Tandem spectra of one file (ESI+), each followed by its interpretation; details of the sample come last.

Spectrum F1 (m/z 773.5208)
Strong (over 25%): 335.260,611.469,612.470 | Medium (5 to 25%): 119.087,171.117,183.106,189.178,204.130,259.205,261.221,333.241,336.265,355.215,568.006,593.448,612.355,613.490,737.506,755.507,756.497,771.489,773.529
Ion formula probably C46H69N4O6+. RT 573 s.
Peak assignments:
  755.507 C46H67N4O5+ (loss of H2O)
  612.355 C38H48N2O5+•
  611.469 C40H59N4O+ (loss of C6H10O5)
  593.448 C41H57N2O+ (loss of C5H12N2O5)
  355.215 C25H27N2+
  335.260 C24H33N+•
  333.241 C21H33O3+
  261.221 C18H29O+
  259.205 C18H27O+
  171.117 C13H15+

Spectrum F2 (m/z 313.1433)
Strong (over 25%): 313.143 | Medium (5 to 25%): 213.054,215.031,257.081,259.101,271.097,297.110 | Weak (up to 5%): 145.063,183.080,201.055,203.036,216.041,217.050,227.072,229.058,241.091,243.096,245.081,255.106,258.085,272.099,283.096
C19H21O4+; most likely C19H20O4 as [M+H]+. No structure assigned. RT 558 s.
Peak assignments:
  313.143 C19H21O4+ (precursor)
  297.110 C18H17O4+ (loss of CH4)
  283.096 C17H15O4+ (loss of C2H6)
  271.097 C16H15O4+ (loss of C3H6)
  257.081 C15H13O4+ (loss of C4H8)
  245.081 C14H13O4+ (loss of C5H8)
  216.041 C12H8O4+•
  213.054 C13H9O3+ (loss of C6H12O)
  183.080 C13H11O+ (loss of C6H10O3)

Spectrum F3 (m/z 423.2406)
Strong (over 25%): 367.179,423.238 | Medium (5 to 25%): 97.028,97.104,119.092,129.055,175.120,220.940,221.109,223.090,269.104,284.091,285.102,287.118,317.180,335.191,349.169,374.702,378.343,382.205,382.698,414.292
Mass differences fit C4H8 to 367.179. Fragments with one fitting formula: 97.028 C5H5O2+. No formula scored well. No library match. RT 588 s.

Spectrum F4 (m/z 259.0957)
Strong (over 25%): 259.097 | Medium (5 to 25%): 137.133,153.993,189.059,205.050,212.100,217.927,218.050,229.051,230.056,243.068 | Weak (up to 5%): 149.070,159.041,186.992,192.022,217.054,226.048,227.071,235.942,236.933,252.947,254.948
Ion formula probably C15H15O4+. RT 588 s.

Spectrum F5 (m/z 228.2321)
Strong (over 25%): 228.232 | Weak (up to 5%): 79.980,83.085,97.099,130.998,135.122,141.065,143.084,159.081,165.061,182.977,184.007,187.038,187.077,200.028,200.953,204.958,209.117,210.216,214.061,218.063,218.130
Ion formula probably C14H30NO+. RT 569 s.

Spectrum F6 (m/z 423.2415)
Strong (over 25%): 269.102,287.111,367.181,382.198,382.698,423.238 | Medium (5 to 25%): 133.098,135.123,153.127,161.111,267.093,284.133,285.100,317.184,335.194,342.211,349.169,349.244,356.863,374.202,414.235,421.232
Fragments with one fitting formula: 153.127 C10H17O+. No formula scored well. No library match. RT 590 s.

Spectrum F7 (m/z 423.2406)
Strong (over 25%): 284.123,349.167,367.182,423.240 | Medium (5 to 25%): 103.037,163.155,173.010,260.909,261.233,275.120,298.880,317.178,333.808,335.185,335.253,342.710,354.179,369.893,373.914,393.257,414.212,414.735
Fragments with one fitting formula: 163.155 C6H19N4O+. No formula scored well. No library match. RT 578 s.

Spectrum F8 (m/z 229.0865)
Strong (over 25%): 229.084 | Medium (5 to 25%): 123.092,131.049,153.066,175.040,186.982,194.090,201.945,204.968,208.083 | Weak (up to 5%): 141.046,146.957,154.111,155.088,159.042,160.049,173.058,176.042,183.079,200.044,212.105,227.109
Composition C14H13O3+; not identified further. This scan alone may not settle the call. RT 575 s.

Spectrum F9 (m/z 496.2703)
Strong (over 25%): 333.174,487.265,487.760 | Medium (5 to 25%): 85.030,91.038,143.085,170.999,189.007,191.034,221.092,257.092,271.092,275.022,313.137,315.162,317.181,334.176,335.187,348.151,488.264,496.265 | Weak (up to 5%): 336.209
Fragments with one fitting formula: 143.085 C11H11+, 91.038 C3H7O3+. No formula scored well. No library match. RT 572 s.

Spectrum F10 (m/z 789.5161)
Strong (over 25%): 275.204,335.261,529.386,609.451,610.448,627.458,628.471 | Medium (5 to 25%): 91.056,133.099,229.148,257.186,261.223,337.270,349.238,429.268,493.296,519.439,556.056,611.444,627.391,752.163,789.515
Mass differences fit C6H12O6 to 609.451. No formula scored well. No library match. RT 583 s.

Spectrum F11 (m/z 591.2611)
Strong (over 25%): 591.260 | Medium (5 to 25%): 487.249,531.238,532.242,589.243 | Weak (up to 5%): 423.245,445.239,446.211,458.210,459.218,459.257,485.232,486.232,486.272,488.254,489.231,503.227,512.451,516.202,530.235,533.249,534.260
Mass differences fit C2H4O2 to 531.238, C5H8O4 to 459.218. No formula scored well. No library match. RT 590 s.

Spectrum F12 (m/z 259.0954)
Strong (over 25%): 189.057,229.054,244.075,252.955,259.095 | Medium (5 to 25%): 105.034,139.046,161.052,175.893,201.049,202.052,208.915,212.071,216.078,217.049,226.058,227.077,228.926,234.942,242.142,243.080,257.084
Composition C15H15O4+; not identified further. This scan alone may not settle the call. Some main peaks are unassigned, so the spectrum may be mixed. RT 587 s.

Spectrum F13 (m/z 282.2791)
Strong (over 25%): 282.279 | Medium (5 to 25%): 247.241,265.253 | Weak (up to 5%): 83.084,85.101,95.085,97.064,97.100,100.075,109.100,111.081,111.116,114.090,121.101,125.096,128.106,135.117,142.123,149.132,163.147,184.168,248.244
C18H36NO+; most likely C18H35NO as [M+H]+. No structure assigned. Class: Fatty Acyls. RT 562 s.
Peak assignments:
  282.279 C18H36NO+ (precursor)
  265.253 C18H33O+ (loss of NH3)
  247.241 C18H31+ (loss of H2O + NH3)
  184.168 C11H22NO+ (loss of C7H14)
  149.132 C11H17+ (loss of C7H19NO)
  142.123 C8H16NO+ (loss of C10H20)
  135.117 C10H15+ (loss of C8H21NO)
  128.106 C7H14NO+ (loss of C11H22)
  125.096 C8H13O+ (loss of C10H23N)
  121.101 C9H13+ (loss of C9H23NO)
  114.090 C6H12NO+ (loss of C12H24)
  111.116 C8H15+ (loss of C10H21NO)
  111.081 C7H11O+ (loss of C11H25N)
  109.100 C8H13+ (loss of C10H23NO)
  100.075 C5H10NO+ (loss of C13H26)
  97.100 C7H13+ (loss of C11H23NO)
  97.064 C6H9O+ (loss of C12H27N)
  95.085 C7H11+ (loss of C11H25NO)
  85.101 C6H13+ (loss of C12H23NO)
  83.084 C6H11+ (loss of C12H25NO)

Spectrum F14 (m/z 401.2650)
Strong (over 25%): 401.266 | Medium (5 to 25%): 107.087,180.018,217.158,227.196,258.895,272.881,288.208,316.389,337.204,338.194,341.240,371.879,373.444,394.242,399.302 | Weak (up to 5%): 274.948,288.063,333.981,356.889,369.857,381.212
Ion formula probably C23H38NaO4+. Another ion of the same compound would help confirm this. RT 573 s.

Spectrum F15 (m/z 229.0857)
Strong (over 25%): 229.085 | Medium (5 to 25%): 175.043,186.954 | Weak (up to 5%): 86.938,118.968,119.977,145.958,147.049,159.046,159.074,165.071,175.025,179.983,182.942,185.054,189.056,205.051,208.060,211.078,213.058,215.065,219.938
Ion formula probably C14H13O3+. RT 577 s.

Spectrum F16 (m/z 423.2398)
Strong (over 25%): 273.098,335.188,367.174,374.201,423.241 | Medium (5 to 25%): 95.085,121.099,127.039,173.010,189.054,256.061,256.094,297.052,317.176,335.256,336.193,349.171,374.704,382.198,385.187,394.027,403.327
Fragments with one fitting formula: 127.039 C6H7O3+, 95.085 C7H11+. No formula scored well. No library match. RT 587 s.

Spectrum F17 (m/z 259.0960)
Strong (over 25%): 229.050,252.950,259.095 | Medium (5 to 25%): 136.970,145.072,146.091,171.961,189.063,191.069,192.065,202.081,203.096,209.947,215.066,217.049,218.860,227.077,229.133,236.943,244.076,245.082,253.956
Ion formula probably C15H15O4+. RT 586 s.

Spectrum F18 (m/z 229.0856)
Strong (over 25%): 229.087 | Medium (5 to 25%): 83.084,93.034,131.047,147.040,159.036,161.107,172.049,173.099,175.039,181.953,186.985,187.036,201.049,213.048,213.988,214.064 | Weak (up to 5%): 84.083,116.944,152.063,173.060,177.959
Ion formula probably C14H13O3+. RT 568 s.

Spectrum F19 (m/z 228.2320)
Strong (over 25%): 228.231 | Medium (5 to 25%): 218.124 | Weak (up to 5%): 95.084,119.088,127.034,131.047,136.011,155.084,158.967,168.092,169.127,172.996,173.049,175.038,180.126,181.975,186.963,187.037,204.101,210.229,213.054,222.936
Ion formula probably C14H30NO+. RT 572 s.

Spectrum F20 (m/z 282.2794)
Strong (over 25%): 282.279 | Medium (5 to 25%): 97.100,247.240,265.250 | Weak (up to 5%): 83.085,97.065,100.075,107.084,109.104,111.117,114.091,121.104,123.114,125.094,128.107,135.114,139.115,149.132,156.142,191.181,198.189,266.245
Composition C18H36NO+; not identified further. This scan alone may not settle the call. RT 561 s.

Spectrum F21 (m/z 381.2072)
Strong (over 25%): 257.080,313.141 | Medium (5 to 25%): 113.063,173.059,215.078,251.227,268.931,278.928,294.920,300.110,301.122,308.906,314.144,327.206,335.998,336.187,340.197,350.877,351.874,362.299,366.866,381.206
Ion formula probably C24H29O4+. This scan alone may not settle the call. RT 569 s.
Peak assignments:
  381.206 C24H29O4+ (precursor)
  313.141 C19H21O4+ (loss of C5H8)
  301.122 C21H17O2+ (loss of C3H12O2)
  257.080 C15H13O4+ (loss of C9H16)
  173.059 C11H9O2+

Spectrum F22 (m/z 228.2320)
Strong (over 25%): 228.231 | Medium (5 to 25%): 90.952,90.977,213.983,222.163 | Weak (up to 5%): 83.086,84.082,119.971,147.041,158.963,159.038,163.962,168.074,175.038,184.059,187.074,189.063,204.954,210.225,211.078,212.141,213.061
Ion formula probably C14H30NO+. RT 565 s.

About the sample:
Organism: Citrus sinensis
MS platform: maXis 4G
Preparation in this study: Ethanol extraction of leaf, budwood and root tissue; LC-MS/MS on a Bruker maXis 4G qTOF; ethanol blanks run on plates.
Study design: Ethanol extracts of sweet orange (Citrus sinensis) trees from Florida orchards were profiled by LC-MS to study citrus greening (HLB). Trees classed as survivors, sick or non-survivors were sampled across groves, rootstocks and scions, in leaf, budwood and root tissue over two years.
Strain: Hamlin scion
Extract: ethanol
Material: Leaf
Data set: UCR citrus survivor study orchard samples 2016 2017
